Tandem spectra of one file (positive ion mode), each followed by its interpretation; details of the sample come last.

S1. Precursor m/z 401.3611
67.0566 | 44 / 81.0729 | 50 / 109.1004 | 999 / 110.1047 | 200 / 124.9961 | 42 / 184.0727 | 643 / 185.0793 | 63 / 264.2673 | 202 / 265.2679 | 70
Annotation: Low-mass fragments fit 109.1004 C8H13+. Ranked ion formulas (unconfirmed): C24H49O4+ (53% of fragment height). Elutes at 545 s.

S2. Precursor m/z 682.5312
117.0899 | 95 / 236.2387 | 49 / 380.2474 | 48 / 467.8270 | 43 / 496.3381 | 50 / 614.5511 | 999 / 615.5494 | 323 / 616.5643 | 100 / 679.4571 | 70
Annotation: Likely inorganic or metal-containing ion. Elutes at 721 s.

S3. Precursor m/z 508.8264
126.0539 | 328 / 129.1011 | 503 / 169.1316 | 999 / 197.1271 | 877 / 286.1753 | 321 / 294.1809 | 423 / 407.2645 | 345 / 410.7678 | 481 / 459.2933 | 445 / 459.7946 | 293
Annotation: No confident match or formula. Elutes at 213 s.

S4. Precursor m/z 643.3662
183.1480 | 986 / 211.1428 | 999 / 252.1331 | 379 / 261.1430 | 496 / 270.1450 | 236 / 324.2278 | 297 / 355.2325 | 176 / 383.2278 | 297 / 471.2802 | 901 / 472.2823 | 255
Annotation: Not annotated. Elutes at 203 s.

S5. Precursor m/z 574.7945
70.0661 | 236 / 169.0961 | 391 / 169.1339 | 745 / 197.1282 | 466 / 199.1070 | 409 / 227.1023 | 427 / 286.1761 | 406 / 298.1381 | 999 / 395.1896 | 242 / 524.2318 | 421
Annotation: Unassigned. Elutes at 216 s.

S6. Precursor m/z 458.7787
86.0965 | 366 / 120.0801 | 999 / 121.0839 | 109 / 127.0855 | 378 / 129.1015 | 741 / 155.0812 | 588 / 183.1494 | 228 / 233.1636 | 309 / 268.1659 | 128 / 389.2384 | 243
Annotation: Low-mass fragments fit 120.0801 C8H10N+, 86.0965 C5H12N+. Often a marker: 120.0801 (phenylalanine immonium), 86.0965 (leucine or isoleucine immonium); isomers are possible. Elutes at 252 s.

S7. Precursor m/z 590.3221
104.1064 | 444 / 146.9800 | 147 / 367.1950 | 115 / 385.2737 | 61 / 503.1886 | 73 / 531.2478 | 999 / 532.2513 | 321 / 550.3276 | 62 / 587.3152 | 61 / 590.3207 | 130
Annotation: Tentatively the lipid LPC 22:6 (C30H50NO7P, [M+Na]+). Elutes at 402 s.
Peak formulas, by exact mass: 550.3276: C30H49NO6P+ | 531.2478: C27H41NaO7P+ | 146.9800: C2H5NaO4P+ | 104.1064: C5H14NO+

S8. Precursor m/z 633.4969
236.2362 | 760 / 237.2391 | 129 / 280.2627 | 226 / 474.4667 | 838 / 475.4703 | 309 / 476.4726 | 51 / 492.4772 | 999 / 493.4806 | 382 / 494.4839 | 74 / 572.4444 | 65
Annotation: Probably PE-Cer 32:1;O2, C34H69N2O6P, as [M+H]+. Elutes at 563 s.
Peak formulas, by exact mass: 492.4772: C32H62NO2+ | 474.4667: C32H60NO+ | 280.2627: C18H34NO+ | 236.2362: C16H30N+

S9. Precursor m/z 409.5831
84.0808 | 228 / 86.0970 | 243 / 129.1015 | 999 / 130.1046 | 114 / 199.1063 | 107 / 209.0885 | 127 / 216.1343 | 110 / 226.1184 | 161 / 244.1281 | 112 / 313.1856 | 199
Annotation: Low-mass fragments fit 84.0808 C5H10N+. Often a marker: 84.0808 (lysine or pipecolate immonium); isomers are possible. Elutes at 227 s.

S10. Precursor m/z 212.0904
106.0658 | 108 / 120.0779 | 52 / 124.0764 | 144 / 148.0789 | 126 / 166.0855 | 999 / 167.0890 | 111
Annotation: Ranked ion formulas (unconfirmed): C10H14NO4+ (47% of fragment height). Elutes at 71 s.

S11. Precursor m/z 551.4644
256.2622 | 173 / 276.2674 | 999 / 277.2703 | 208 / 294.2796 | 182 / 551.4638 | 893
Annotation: Not annotated. Elutes at 666 s.

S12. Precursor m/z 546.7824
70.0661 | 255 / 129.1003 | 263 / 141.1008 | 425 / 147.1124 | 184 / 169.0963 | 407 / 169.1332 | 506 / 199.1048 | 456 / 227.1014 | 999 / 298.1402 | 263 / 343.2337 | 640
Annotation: Low-mass fragments fit 169.1332 C9H17N2O+. Elutes at 173 s.

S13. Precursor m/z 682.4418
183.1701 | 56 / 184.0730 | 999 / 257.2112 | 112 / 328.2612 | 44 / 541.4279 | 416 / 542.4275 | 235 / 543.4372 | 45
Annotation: Tentative composition C37H65NO8P+. Class: Glycerophospholipids. Elutes at 547 s.
Peak formulas, by exact mass: 543.4372: C35H59O4+ | 542.4275: C31H61NO4P+ | 328.2612: C22H34NO+ | 257.2112: C15H29O3+ | 184.0730: C5H15NO4P+

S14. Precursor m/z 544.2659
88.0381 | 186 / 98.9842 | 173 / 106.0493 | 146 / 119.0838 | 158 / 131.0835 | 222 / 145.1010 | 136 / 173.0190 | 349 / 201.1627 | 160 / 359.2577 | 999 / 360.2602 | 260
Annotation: Tentatively the lipid LPS 20:5 (C26H42NO9P, [M+H]+). Elutes at 378 s.
Peak formulas, by exact mass: 359.2577: C23H35O3+ | 201.1627: C15H21+ | 145.1010: C11H13+ | 106.0493: C3H8NO3+ | 98.9842: H4O4P+ | 88.0381: C3H6NO2+

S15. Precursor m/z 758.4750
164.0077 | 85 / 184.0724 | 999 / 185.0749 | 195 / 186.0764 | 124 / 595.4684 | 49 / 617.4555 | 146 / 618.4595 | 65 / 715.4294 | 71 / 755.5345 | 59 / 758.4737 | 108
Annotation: Tentative composition C41H70NNaO8P+. Class: Glycerophospholipids. Elutes at 597 s.
Peak formulas, by exact mass: 758.4737: C41H70NNaO8P+ precursor | 715.4294: C39H65NaO8P+ | 617.4555: C37H64NO4P+• | 164.0077: C2H8NNaO4P+

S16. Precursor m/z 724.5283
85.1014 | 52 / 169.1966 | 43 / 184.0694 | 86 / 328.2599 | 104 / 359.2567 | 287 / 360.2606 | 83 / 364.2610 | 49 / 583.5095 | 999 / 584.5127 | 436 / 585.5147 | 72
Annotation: Tentative composition C41H75NO7P+. Elutes at 785 s.

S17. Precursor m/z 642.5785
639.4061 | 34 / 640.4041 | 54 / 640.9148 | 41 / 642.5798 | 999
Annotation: Ion formula C40H77NNaO3+; adduct and structure open. Another ion of the same compound would help confirm this. Elutes at 774 s.

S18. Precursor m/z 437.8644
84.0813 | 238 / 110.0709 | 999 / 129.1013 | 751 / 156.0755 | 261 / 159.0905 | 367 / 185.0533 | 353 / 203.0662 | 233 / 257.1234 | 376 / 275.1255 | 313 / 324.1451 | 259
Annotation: Low-mass fragments fit 159.0905 C10H11N2+, 156.0755 C6H10N3O2+, 84.0813 C5H10N+. Often a marker: 159.0905 (tryptophan immonium), 84.0813 (lysine or pipecolate immonium); isomers are possible. Elutes at 201 s.

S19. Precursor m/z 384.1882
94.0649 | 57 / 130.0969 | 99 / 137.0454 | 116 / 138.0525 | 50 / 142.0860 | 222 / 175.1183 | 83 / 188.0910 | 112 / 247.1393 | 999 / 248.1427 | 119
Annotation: Low-mass fragments fit 142.0860 C7H12NO2+, 94.0649 C6H8N+. Elutes at 12 s.

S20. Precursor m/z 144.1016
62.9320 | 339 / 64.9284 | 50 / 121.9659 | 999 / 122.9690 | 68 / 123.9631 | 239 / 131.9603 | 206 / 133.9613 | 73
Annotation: Likely inorganic or metal-containing ion. Elutes at 717 s.

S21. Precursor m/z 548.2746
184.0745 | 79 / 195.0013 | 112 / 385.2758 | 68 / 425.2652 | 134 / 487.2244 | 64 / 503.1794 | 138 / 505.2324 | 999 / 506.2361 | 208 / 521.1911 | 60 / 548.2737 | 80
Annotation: Tentative composition C27H44NNaO7P+. Class: Glycerophospholipids. Elutes at 401 s.
Peak formulas, by exact mass: 548.2737: C27H44NNaO7P+ precursor | 505.2324: C25H39NaO7P+ | 195.0013: C3H9NaO6P+ | 184.0745: C12H10NO+

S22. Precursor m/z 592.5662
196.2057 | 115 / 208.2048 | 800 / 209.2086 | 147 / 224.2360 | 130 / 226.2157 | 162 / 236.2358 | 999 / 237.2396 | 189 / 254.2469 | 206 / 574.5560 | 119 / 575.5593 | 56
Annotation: Tentatively the lipid Cer 38:2;O2 (C38H73NO3, [M+H]+). Elutes at 720 s.
Peak formulas, by exact mass: 574.5560: C38H72NO2+ | 254.2469: C16H32NO+ | 236.2358: C16H30N+ | 226.2157: C14H28NO+ | 224.2360: C15H30N+ | 208.2048: C14H26N+ | 196.2057: C13H26N+

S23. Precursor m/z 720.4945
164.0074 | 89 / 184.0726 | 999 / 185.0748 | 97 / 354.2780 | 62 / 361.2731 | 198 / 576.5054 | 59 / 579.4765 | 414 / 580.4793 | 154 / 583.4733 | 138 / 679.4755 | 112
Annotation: Tentative composition C41H71NO7P+. Elutes at 593 s.
Peak formulas, by exact mass: 579.4765: C39H63O3+ | 361.2731: C23H37O3+ | 354.2780: C24H36NO+ | 184.0726: C5H15NO4P+

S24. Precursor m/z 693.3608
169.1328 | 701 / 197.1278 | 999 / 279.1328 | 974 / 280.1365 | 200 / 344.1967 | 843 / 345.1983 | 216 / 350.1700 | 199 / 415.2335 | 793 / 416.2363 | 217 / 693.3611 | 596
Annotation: Not annotated. Elutes at 232 s.

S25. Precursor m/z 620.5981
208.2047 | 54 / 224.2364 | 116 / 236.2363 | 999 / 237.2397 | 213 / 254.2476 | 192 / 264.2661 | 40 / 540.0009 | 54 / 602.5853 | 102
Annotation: Tentatively the lipid Cer 40:2;O2 (C40H77NO3, [M+H]+). Elutes at 776 s.
Peak formulas, by exact mass: 602.5853: C40H76NO2+ | 264.2661: C18H34N+ | 254.2476: C16H32NO+ | 236.2363: C16H30N+ | 224.2364: C15H30N+ | 208.2047: C14H26N+

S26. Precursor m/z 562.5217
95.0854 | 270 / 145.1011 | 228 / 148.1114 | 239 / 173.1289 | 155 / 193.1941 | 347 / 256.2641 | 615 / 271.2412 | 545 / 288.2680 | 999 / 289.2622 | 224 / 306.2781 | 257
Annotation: C36H68NO3+; most likely C36H67NO3 as [M+H]+. No structure assigned. Elutes at 660 s.
Peak formulas, by exact mass: 306.2781: C20H36NO+ | 288.2680: C20H34N+ | 271.2412: C20H31+ | 193.1941: C14H25+ | 148.1114: C10H14N+ | 145.1011: C11H13+ | 95.0854: C7H11+

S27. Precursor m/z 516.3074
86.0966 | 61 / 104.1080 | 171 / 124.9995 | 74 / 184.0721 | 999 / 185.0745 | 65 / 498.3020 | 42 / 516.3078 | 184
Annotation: Tentatively the lipid LPC 18:4 (C26H46NO7P, [M+H]+). Elutes at 369 s.
Peak formulas, by exact mass: 516.3078: C26H47NO7P+ precursor | 184.0721: C5H15NO4P+ | 124.9995: C2H6O4P+ | 86.0966: C5H12N+

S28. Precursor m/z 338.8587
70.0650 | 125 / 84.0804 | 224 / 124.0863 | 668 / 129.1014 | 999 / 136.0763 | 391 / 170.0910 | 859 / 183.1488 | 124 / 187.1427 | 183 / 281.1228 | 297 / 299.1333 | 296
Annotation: Low-mass fragments fit 84.0804 C5H10N+, 70.0650 C4H8N+. Often a marker: 84.0804 (lysine or pipecolate immonium); isomers are possible. Elutes at 193 s.

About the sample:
Source given for the study: food metagenome
Instrument: maXis
Extract: ethanol-water
Method: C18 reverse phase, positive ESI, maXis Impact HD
Material: food
Data set: GFOP - Food - Plate1-26;28
Accession: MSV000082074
